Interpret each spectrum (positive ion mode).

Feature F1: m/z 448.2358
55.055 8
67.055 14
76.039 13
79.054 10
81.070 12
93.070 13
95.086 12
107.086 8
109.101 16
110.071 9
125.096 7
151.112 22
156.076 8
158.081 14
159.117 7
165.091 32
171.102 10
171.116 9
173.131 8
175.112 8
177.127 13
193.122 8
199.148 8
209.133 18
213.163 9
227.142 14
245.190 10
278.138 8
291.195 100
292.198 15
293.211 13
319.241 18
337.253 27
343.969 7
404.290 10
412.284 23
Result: Low-mass fragments fit 171.102 C9H15O3+, 159.117 C12H15+, 158.081 C7H12NO3+, 156.076 C6H10N3O2+, 151.112 C10H15O+, 125.096 C8H13O+, 110.071 C5H8N3+, 109.101 C8H13+, 107.086 C8H11+, 95.086 C7H11+, 93.070 C7H9+, 81.070 C6H9+, 79.054 C6H7+, 76.039 C2H6NO2+, 67.055 C5H7+, 55.055 C4H7+. tR 218 s.

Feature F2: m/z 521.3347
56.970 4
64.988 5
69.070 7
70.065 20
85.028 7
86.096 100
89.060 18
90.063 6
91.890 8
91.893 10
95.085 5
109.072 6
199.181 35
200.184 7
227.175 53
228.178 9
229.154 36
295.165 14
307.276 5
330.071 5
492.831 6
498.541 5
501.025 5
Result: Ion C27H45N4O6+, likely [M+H]+ of C27H44N4O6; structure open. A better scan would help confirm this. Estimated probability 0.75. tR 183 s.
Annotated peaks: 69.070: C5H9+ | 70.065: C4H8N+ | 85.028: C4H5O2+ | 86.096: C5H12N+ | 95.085: C7H11+ | 199.181: C11H23N2O+ | 227.175: C12H23N2O2+ | 229.154: C11H21N2O3+ | 295.165: C15H23N2O4+

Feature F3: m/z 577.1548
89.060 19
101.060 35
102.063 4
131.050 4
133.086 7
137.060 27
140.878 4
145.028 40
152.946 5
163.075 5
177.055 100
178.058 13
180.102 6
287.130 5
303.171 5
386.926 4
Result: Ion formula probably C27H29O14+. Estimated probability 0.75. tR 192 s.
Annotated peaks: 89.060: C4H9O2+ | 101.060: C5H9O2+ | 131.050: C9H7O+ | 133.086: C6H13O3+ | 137.060: C8H9O2+ | 145.028: C9H5O2+ | 163.075: C10H11O2+ | 177.055: C10H9O3+

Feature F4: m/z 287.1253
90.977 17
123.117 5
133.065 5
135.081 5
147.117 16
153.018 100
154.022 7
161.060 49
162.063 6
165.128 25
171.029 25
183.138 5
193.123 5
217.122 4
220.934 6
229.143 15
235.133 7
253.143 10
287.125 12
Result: Ion formula probably C15H20NaO4+. This spectrum alone may not be enough to confirm it. Estimated probability 0.69. tR 204 s.
Annotated peaks: 123.117: C9H15+ | 133.065: C9H9O+ | 135.081: C9H11O+ | 147.117: C11H15+ | 153.018: C7H5O4+ | 161.060: C10H9O2+ | 165.128: C11H17O+ | 183.138: C11H19O2+ | 193.123: C12H17O2+ (C3H3NaO2 lost) | 217.122: C14H17O2+ (CH3NaO2 lost) | 235.133: C14H19O3+ (CHNaO lost) | 287.125: C15H20NaO4+ precursor

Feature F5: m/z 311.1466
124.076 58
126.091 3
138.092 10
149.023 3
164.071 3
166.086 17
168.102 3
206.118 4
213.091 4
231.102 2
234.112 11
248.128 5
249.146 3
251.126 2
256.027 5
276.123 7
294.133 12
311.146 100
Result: The ion is C14H24NaO6+. Another ion of the same compound would help confirm this. Much of the strong signal is not assigned to this ion. tR 180 s.

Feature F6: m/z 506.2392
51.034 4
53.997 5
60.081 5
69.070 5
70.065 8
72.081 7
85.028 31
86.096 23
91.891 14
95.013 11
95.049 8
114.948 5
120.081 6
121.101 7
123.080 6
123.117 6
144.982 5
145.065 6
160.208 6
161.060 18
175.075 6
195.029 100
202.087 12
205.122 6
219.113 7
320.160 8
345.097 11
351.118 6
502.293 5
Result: Low-mass fragments fit 123.117 C9H15+, 123.080 C8H11O+, 121.101 C9H13+, 120.081 C8H10N+, 95.049 C6H7O+, 95.013 C5H3O2+, 86.096 C5H12N+, 85.028 C4H5O2+, 72.081 C4H10N+, 70.065 C4H8N+, 60.081 C3H10N+. Candidate ion formulas, none certain: C26H36NO9+ 0.25. tR 181 s.

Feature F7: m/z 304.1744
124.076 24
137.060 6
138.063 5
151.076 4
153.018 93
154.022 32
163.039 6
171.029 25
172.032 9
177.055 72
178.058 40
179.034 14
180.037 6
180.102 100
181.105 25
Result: Low-mass fragments fit 124.076 C7H10NO+. tR 181 s.

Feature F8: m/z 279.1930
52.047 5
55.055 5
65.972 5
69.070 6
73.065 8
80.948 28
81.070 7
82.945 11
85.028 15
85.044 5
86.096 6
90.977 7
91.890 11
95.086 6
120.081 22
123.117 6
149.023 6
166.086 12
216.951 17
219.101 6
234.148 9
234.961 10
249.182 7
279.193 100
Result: Neutral losses: CH2O to 249.182. Low-mass fragments fit 123.117 C9H15+, 95.086 C7H11+, 86.096 C5H12N+, 85.028 C4H5O2+, 81.070 C6H9+, 73.065 C4H9O+, 69.070 C5H9+, 55.055 C4H7+. tR 214 s.

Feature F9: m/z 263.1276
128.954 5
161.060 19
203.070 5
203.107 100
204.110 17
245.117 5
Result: Ion C15H19O4+, likely [M+H]+ of C15H18O4; structure open. Estimated probability 0.75. tR 237 s.
Annotated peaks: 161.060: C10H9O2+ | 203.070: C12H11O3+ (C3H8O lost) | 203.107: C13H15O2+ (C2H4O2 lost) | 245.117: C15H17O3+ (H2O lost)

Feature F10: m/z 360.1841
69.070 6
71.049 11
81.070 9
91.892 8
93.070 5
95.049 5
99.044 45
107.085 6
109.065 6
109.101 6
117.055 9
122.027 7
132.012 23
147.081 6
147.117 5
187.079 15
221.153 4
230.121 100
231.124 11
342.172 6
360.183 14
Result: Ion formula probably C17H30NO5S+. Estimated probability 0.57. tR 204 s.
Annotated peaks: 69.070: C5H9+ | 71.049: C4H7O+ | 81.070: C6H9+ | 93.070: C7H9+ | 95.049: C6H7O+ | 99.044: C5H7O2+ | 107.085: C8H11+ | 109.065: C7H9O+ | 109.101: C8H13+ | 117.055: C5H9O3+ | 122.027: C3H8NO2S+ | 132.012: C4H6NO2S+ | 147.081: C10H11O+ | 147.117: C11H15+ | 187.079: C9H15O2S+ | 221.153: C14H21O2+ | 230.121: C11H20NO2S+ | 360.183: C17H30NO5S+ precursor

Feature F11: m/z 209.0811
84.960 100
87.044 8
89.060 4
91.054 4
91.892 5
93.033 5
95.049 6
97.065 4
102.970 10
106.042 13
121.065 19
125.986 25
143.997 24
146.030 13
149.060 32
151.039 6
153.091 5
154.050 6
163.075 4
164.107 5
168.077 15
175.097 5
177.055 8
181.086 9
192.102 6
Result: The ion is C11H13O4+. A better scan would help confirm this. Much of the strong signal is not assigned to this ion. tR 189 s.

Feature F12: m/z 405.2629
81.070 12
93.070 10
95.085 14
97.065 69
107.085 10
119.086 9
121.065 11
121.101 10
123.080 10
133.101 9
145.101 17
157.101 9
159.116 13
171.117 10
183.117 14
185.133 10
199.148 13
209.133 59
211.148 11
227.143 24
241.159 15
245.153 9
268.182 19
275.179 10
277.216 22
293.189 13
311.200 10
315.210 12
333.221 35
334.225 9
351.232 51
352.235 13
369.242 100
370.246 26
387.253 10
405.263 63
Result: [M+H]+ of C24H36O5; a weak lead is 7alpha,12alpha-dihydroxy-3-oxochol-4-en-24-oate, CC(CCC(=O)O)C1CCC2C3C(O)CC4=CC(=O)CCC4(C)C3CC(O)C12C or something close to it. Estimated probability 0.51. tR 235 s.
Chance of each structure for C24H36O5 [M+H]+: 7alpha,12alpha-dihydroxy-3-oxochol-4-en-24-oate, CC(CCC(=O)O)C1CCC2C3C(O)CC4=CC(=O)CCC4(C)C3CC(O)C12C 36% | 3alpha,12alpha-Dihydroxy-6-oxo-5beta-chol-7-en-24-oic Acid, CC(CCC(=O)O)C1CCC2C3=CC(=O)C4CC(O)CCC4(C)C3CC(O)C21C 12% | not listed 52%
Annotated peaks: 81.070: C6H9+ | 93.070: C7H9+ | 95.085: C7H11+ | 97.065: C6H9O+ | 107.085: C8H11+ | 119.086: C9H11+ | 121.065: C8H9O+ | 121.101: C9H13+ | 123.080: C8H11O+ | 133.101: C10H13+ | 145.101: C11H13+ | 157.101: C12H13+ | 159.116: C12H15+ | 171.117: C13H15+ | 183.117: C14H15+ | 185.133: C14H17+ | 199.148: C15H19+ | 209.133: C16H17+ | 211.148: C16H19+ | 227.143: C16H19O+ | 241.159: C17H21O+ | 245.153: C16H21O2+ | 268.182: C19H24O+• | 275.179: C21H23+ | 277.216: C18H29O2+ | 293.189: C21H25O+ | 311.200: C21H27O2+ (C3H10O3 lost) | 315.210: C24H27+ (H10O5 lost) | 333.221: C24H29O+ (H8O4 lost) | 351.232: C24H31O2+ (3 H2O lost) | 369.242: C24H33O3+ (2 H2O lost) | 387.253: C24H35O4+ (H2O lost) | 405.263: C24H37O5+ precursor

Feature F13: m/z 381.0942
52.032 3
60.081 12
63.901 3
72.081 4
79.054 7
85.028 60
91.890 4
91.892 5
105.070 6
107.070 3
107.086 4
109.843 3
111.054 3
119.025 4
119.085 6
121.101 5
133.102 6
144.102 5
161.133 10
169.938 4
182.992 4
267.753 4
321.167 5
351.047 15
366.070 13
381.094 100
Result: Ion formula probably C19H18NaO7+. Estimated probability 0.78. tR 229 s.
Annotated peaks: 79.054: C6H7+ | 85.028: C4H5O2+ | 105.070: C8H9+ | 107.070: C4H11O3+ | 107.086: C8H11+ | 119.085: C9H11+ | 121.101: C9H13+ | 133.102: C10H13+ | 351.047: C17H12NaO7+ (C2H6 lost) | 381.094: C19H18NaO7+ precursor

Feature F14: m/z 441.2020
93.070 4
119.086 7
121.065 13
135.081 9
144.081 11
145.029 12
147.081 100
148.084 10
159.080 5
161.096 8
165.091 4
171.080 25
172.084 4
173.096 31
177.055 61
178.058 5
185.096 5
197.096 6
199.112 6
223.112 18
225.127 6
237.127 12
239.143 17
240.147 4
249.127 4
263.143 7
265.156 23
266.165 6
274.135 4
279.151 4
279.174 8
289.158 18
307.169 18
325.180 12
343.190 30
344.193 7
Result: Ion formula probably C24H29N2O6+. Estimated probability 0.53. tR 204 s.
Chance of each structure for C24H28N2O6 [M+H]+: Diferuloyl putrescine, COc1cc(C=CC(=O)NCCCCNC(=O)C=Cc2ccc(O)c(OC)c2)ccc1O 21% | not listed 79%
Annotated peaks: 93.070: C7H9+ | 119.086: C9H11+ | 121.065: C8H9O+ | 135.081: C9H11O+ | 144.081: C10H10N+ | 145.029: C9H5O2+ | 147.081: C10H11O+ | 159.080: C11H11O+ | 161.096: C11H13O+ | 165.091: C10H13O2+ | 171.080: C12H11O+ | 173.096: C12H13O+ | 177.055: C10H9O3+ | 185.096: C13H13O+ | 197.096: C14H13O+ | 199.112: C14H15O+ | 223.112: C16H15O+ | 225.127: C16H17O+ | 237.127: C17H17O+ | 239.143: C17H19O+ | 249.127: C18H17O+ | 263.143: C19H19O+ | 279.174: C20H23O+ | 289.158: C21H21O+ | 307.169: C21H23O2+ | 325.180: C21H25O3+ | 343.190: C21H27O4+ (C3H2N2O2 lost)

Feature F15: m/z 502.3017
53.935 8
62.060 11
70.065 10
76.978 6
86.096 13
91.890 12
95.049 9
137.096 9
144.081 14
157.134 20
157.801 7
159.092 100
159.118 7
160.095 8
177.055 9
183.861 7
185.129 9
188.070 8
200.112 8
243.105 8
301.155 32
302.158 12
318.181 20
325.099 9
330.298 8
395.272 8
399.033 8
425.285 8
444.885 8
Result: Ion formula probably C26H40N5O5+. Estimated probability 0.55. tR 195 s.
Annotated peaks: 62.060: C2H8NO+ | 70.065: C4H8N+ | 86.096: C5H12N+ | 95.049: C6H7O+ | 137.096: C9H13O+ | 144.081: C10H10N+ | 157.134: C8H17N2O+ | 159.092: C10H11N2+ | 177.055: C10H9O3+ | 185.129: C9H17N2O2+ | 188.070: C11H10NO2+ | 301.155: C17H21N2O3+ | 318.181: C17H24N3O3+

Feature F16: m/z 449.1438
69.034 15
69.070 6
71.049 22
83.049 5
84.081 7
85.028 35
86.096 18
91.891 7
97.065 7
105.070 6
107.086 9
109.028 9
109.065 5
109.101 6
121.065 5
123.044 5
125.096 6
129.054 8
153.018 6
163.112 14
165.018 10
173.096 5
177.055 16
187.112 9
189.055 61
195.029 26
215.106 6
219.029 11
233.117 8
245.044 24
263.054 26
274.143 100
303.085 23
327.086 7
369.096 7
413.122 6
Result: Neutral losses: C6H10O4 to 303.085. Low-mass fragments fit 163.112 C11H15O+, 129.054 C6H9O3+, 125.096 C8H13O+, 123.044 C7H7O2+, 121.065 C8H9O+, 109.101 C8H13+, 109.065 C7H9O+, 109.028 C6H5O2+, 107.086 C8H11+, 105.070 C8H9+, 97.065 C6H9O+, 86.096 C5H12N+, 85.028 C4H5O2+, 84.081 C5H10N+, 83.049 C5H7O+, 71.049 C4H7O+, 69.070 C5H9+, 69.034 C4H5O+. tR 184 s.

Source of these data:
Source: Homo sapiens
Acquired on: Q Exactive
Study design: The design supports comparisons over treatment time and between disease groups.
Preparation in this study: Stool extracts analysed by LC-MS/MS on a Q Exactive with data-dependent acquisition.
Material: feces
Time: week 0
Clinical group: inflammatory bowel disease
Dataset: Untargeted Metabolomics Samples UCSD
